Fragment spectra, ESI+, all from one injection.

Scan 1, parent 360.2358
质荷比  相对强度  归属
343.1938  4
332.2150  4
328.1760  4
328.1003  3
314.1880  4
300.9840  4
264.0829  4
263.0758  4
235.0853  4
233.1466  3
216.0127  3
215.0932  4
167.0689  4
164.0781  14
163.0752  100  C10H11O2+
137.0973  4
120.0696  4
106.0395  5
105.0332  27  C7H5O+
104.9105  4
99.0425  4
97.0620  5  C4H10NaO+
Interpretation: Ion formula probably C16H35NNaO6+. Another ion of the same compound would help confirm this. Confidence 0.69. It comes off at 1.4 min.

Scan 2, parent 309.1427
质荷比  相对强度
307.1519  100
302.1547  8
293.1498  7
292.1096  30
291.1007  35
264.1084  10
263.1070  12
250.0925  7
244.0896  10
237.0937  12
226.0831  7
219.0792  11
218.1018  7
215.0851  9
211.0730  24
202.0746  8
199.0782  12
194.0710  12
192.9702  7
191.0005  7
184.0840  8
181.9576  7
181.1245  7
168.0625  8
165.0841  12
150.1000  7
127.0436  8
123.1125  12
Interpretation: Ion formula probably C15H21N2O5+. A better scan would help confirm this. Much of the strong signal is not assigned to this ion. It comes off at 3.0 min.

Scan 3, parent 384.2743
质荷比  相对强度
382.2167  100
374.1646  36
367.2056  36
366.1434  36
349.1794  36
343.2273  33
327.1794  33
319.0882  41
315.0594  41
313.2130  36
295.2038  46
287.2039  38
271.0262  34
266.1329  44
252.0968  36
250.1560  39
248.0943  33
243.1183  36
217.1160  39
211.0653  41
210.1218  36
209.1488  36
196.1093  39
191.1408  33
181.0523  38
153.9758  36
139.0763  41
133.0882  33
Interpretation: Ion formula probably C21H38NO5+. It comes off at 3.1 min.

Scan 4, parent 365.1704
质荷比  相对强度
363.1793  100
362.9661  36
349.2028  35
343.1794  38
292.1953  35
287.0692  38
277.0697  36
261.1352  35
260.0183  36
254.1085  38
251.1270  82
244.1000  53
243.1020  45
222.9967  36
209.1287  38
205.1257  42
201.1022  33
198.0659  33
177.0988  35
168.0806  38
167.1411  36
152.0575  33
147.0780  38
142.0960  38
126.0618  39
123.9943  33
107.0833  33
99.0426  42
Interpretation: Ion formula probably C18H25N2O6+. The call may need more than this one scan. It comes off at 3.4 min.

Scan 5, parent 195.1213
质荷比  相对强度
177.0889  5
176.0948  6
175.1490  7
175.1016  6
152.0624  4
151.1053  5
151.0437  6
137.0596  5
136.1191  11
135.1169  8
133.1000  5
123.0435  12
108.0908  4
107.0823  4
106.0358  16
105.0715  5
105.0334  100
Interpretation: Ion formula probably C8H19O5+. May be an in-source fragment. It comes off at 3.9 min.

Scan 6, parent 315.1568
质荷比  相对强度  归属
298.1932  5
285.1084  5  C17H17O4+
284.1826  5
279.1242  5
277.1760  5
223.0589  5
217.1773  5
212.0917  5
183.1071  7
173.0972  5  C12H13O+
172.1437  9
171.1379  7
165.0909  6  C10H13O2+
163.1095  6  C11H15O+
163.0712  6
157.0948  6
153.1268  25  C10H17O+
149.0593  100  C9H9O2+
139.0714  6
135.1118  5
129.0539  15  C6H9O3+
118.0672  5
111.0431  13  C6H7O2+
109.1059  5
106.0355  5
105.0332  31  C7H5O+
101.0617  5
100.0800  5
Interpretation: Ion formula probably C19H23O4+. A better scan would help confirm this. Confidence 0.52. It comes off at 4.5 min.
Structure candidates for C19H22O4 [M+H]+, most likely first: Platyphyllonol, O=C(CCc1ccc(O)cc1)CC(O)CCc1ccc(O)cc1: 0.16 | not listed: 0.84

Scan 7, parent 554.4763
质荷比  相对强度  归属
548.8863  8
540.4169  9
538.4053  20
537.4001  15
536.3174  7
473.2402  9
439.2011  7
397.1906  8
386.2633  8
377.3284  7
372.2248  7
371.2213  24
344.2002  9
323.7181  9
315.7902  8
302.9500  7
301.2050  8
300.2121  8  C16H30NO4+
277.9696  9
271.2585  7  C17H35O2+
257.2410  10
256.2381  20
255.2311  100  C16H31O2+
190.0099  7
178.1161  7
177.1103  11
134.0883  8
95.0861  7  C7H11+
Interpretation: Ion formula probably C33H64NO5+. Confidence 0.57. It comes off at 7.0 min.

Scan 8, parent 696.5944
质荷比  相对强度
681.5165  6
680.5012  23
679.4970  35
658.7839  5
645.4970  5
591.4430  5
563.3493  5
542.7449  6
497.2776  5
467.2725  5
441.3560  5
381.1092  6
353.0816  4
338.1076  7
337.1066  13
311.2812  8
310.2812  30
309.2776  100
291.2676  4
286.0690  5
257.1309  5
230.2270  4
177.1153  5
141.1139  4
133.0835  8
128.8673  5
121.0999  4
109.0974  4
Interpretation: Ion formula probably C38H82NO9+. The call may need more than this one scan. It comes off at 7.7 min.

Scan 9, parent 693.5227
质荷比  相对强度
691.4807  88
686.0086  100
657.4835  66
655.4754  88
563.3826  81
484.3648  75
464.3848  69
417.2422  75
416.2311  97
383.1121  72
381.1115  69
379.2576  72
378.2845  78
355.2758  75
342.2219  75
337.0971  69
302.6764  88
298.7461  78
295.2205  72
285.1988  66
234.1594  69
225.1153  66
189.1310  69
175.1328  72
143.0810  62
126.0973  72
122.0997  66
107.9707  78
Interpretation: Ion formula probably C39H74NaO8+. Another ion of the same compound would help confirm this. It comes off at 8.3 min.

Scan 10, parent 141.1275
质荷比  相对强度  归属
126.9675  15
121.0411  15
113.0938  12  C7H13O+
112.0867  100
85.0794  12
Interpretation: Ion formula probably C9H17O+. Confidence 0.89. It comes off at 9.8 min.
Structure candidates, most likely first: Ethyl heptanoate, CCCCCCC(=O)OCC as [M+H-H2O]+: 0.25 | nona-4,6-dien-3-ol, CCC=CC=CC(O)CC as [M+H]+: 0.04 | not listed: 0.71

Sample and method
Source: Homo sapiens
Acquired on: maXis
Preparation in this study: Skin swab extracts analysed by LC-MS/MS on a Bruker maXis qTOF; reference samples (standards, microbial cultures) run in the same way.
Run details: material: skin swab
Title: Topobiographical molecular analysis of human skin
